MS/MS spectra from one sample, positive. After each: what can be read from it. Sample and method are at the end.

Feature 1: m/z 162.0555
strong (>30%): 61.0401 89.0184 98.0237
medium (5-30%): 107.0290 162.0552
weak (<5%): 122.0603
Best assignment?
Best ion formula, uncertain: C9H8NO2+. This ion alone may not settle the call. Some main peaks are unassigned, so the spectrum may be mixed. Eluted at 73 s.

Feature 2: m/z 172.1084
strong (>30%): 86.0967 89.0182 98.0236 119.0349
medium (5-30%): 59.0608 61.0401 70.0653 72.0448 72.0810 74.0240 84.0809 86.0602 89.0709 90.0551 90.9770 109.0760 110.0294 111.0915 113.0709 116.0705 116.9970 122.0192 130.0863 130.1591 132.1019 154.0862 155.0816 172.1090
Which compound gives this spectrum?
Ion C7H14N3O2+, likely [M+H]+ of C7H13N3O2; structure open. Confidence 0.78. Eluted at 74 s.
Assigned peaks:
- 59.0608 C2H7N2+
- 70.0653 C4H8N+
- 72.0448 C3H6NO+
- 72.0810 C4H10N+
- 74.0240 C2H4NO2+ loss of C5H10N2
- 84.0809 C5H10N+ loss of C2H4N2O2
- 86.0602 C4H8NO+ loss of C3H6N2O
- 86.0967 C5H12N+ loss of C2H2N2O2
- 89.0709 C3H9N2O+ loss of C4H5NO
- 90.0551 C3H8NO2+ loss of C4H6N2
- 98.0236 C4H4NO2+ loss of C3H10N2
- 109.0760 C6H9N2+ loss of CH5NO2
- 111.0915 C6H11N2+ loss of CH3NO2
- 113.0709 C5H9N2O+ loss of C2H5NO
- 116.0705 C5H10NO2+ loss of C2H4N2
- 130.0863 C6H12NO2+ loss of CH2N2
- 132.1019 C6H14NO2+ loss of CN2
- 155.0816 C7H11N2O2+ loss of NH3
- 172.1090 C7H14N3O2+ precursor

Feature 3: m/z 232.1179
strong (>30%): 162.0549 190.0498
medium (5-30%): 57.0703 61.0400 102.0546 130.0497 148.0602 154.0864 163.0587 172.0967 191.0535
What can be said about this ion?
Ion C10H18NO5+, likely [M+H]+ of C10H17NO5; structure open. Some main peaks are unassigned, so the spectrum may be mixed. Eluted at 74 s.

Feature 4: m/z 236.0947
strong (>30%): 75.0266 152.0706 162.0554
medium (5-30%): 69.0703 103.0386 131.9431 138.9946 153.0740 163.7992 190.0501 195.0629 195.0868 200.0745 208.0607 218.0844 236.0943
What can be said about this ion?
Best ion formula, uncertain: C9H18NO4S+. This spectrum alone may not be enough to confirm it. Confidence 0.77. Eluted at 75 s.
Assigned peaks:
- 69.0703 C5H9+
- 75.0266 C3H7S+
- 103.0386 C4H7O3+
- 152.0706 C8H10NO2+ loss of CH8O2S
- 200.0745 C9H14NO2S+ loss of 2 H2O
- 218.0844 C9H16NO3S+ loss of H2O
- 236.0943 C9H18NO4S+ precursor

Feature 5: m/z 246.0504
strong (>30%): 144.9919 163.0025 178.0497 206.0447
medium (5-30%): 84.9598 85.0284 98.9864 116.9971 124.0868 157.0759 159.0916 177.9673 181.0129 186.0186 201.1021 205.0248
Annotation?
Small ions: 85.0284 C4H5O2+. Eluted at 76 s.

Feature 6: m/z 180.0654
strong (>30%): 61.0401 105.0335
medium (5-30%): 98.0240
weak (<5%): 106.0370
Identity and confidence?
Composition C9H10NO3+; not identified further. Some main peaks are unassigned, so the spectrum may be mixed. Eluted at 77 s.

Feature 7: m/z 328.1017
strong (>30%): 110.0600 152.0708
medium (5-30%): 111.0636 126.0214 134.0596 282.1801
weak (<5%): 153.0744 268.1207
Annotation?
[M+H]+ of C14H17NO8; a weak lead is CC(=O)Nc1ccccc1OC1OC(C(=O)O)C(O)C(O)C1O or something close to it. Confidence 0.55. Eluted at 77 s.
Assigned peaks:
- 110.0600 C6H8NO+
- 134.0596 C8H8NO+
- 152.0708 C8H10NO2+
Candidates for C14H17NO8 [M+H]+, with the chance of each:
- CC(=O)Nc1ccccc1OC1OC(C(=O)O)C(O)C(O)C1O, p=55%
- Acetaminophen glucuronide, CC(=O)Nc1ccc(OC2OC(C(=O)O)C(O)C(O)C2O)cc1, p=11%
- CC(=O)Nc1ccc(OC(=O)C2OC(O)C(O)C(O)C2O)cc1, p=4%
- something else, p=30%

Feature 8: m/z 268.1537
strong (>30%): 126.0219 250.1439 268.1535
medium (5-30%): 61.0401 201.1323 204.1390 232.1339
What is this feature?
Best ion formula, uncertain: C14H22NO4+. Confidence 0.58. Eluted at 78 s.
Assigned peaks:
- 204.1390 C13H18NO+ loss of CH2O2 + H2O
- 232.1339 C14H18NO2+ loss of 2 H2O
- 250.1439 C14H20NO3+ loss of H2O
- 268.1535 C14H22NO4+ precursor

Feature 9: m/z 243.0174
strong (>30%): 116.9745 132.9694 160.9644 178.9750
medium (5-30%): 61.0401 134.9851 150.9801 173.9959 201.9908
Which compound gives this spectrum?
Likely inorganic or metal-containing ion. Confidence 0.80. Eluted at 79 s.

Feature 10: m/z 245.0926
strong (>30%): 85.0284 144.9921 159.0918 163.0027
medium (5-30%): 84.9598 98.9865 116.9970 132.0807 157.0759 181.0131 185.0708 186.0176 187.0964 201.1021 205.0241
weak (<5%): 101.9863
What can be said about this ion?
Mass differences fit CO2 to 201.1021, C3H2O3 to 159.0918. Small ions: 159.0918 C10H11N2+, 157.0759 C10H9N2+, 132.0807 C9H10N+, 85.0284 C4H5O2+. Eluted at 80 s.

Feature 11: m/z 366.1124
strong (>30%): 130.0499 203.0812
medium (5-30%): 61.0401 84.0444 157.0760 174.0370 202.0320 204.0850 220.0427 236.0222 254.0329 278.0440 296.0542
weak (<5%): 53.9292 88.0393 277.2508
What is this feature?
Best ion formula, uncertain: C16H20N3O5S+. Confidence 0.66. Eluted at 82 s.
Assigned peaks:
- 84.0444 C4H6NO+
- 88.0393 C3H6NO2+
- 130.0499 C5H8NO3+
- 157.0760 C10H9N2+
- 174.0370 C10H8NS+
- 202.0320 C11H8NOS+
- 203.0812 C11H11N2O2+
- 220.0427 C11H10NO2S+
Candidates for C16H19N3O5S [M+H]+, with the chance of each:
- CC(=O)NC(CSC(c1c[nH]c2ccccc12)C(N)C(=O)O)C(=O)O (in silico), p=17%
- something else, p=83%

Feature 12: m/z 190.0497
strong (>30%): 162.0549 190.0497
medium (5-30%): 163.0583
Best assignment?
Ion C10H8NO3+, likely [M+H]+ of C10H7NO3; structure open. Confidence 0.86. Eluted at 82 s.
Assigned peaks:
- 162.0549 C9H8NO2+ loss of CO
- 190.0497 C10H8NO3+ precursor
Candidates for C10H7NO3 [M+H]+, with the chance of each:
- Kynurenic acid, O=C(O)c1cc(=O)c2ccccc2[nH]1, p=13%
- something else, p=87%

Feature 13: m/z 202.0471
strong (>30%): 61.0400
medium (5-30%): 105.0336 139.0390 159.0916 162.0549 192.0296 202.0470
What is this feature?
Small ions: 139.0390 C7H7O3+. Eluted at 84 s.

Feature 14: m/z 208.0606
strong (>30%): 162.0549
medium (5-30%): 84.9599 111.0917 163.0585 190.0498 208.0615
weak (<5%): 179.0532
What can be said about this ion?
Ion C10H10NO4+, likely [M+H]+ of C10H9NO4; structure open. Confidence 0.90. Eluted at 87 s.
Assigned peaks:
- 162.0549 C9H8NO2+ loss of CH2O2
- 190.0498 C10H8NO3+ loss of H2O
- 208.0615 C10H10NO4+ precursor

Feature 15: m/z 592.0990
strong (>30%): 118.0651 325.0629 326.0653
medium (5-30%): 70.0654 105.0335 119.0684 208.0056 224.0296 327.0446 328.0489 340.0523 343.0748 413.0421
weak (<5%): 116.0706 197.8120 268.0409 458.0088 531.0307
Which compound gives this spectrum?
Small ions: 118.0651 C8H8N+, 70.0654 C4H8N+. Eluted at 87 s.

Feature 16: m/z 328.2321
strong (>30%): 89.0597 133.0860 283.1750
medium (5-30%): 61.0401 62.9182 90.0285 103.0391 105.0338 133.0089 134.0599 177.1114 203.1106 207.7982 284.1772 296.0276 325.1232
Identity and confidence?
Tentatively CCOCCOCCOCCOCCOCCOCCO (C14H30O7, [M+NH4]+). Likely class: Organooxygen compounds. Confidence 0.59. Eluted at 88 s.
Assigned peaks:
- 89.0597 C4H9O2+
- 103.0391 C4H7O3+
- 105.0338 C7H5O+
- 133.0860 C6H13O3+
- 177.1114 C8H17O4+
- 283.1750 C12H27O7+ loss of C2H7N
Candidates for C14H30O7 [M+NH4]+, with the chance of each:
- CCOCCOCCOCCOCCOCCOCCO, p=59%
- something else, p=41%

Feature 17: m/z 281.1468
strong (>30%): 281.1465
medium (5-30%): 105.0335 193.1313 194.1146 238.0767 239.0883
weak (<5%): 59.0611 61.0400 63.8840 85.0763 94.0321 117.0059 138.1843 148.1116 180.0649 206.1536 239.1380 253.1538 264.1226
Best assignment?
Best ion formula, uncertain: C12H22N2NaO4+. Confidence 0.78. Eluted at 90 s.
Assigned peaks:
- 59.0611 C2H7N2+
- 85.0763 C4H9N2+
- 105.0335 C7H5O+
- 148.1116 C10H14N+
- 180.0649 C9H10NO3+
- 193.1313 C9H18N2NaO+ loss of C3H4O3
- 194.1146 C9H17NNaO2+ loss of C3H5NO2
- 239.1380 C12H19N2O3+ loss of H3NaO
- 281.1465 C12H22N2NaO4+ precursor

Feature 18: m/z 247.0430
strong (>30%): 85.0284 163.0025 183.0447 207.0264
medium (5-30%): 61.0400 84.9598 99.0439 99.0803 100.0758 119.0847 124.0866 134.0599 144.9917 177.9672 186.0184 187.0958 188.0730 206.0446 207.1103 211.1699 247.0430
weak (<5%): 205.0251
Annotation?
Small ions: 99.0439 C5H7O2+, 85.0284 C4H5O2+. Eluted at 90 s.

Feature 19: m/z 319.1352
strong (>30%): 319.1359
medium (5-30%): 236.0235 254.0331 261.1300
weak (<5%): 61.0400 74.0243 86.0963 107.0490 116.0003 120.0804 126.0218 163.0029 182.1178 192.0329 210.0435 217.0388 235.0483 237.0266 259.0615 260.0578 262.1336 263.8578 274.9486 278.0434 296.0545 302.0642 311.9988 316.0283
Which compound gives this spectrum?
Small ions: 107.0490 C7H7O+, 86.0963 C5H12N+. Eluted at 91 s.

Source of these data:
Source: Rattus norvegicus
Acquired on: Q Exactive
Preparation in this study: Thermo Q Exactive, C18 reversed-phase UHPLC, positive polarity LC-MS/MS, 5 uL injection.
Sample: material: urine; method: C18 RP-UHPLC, Q Exactive, positive mode
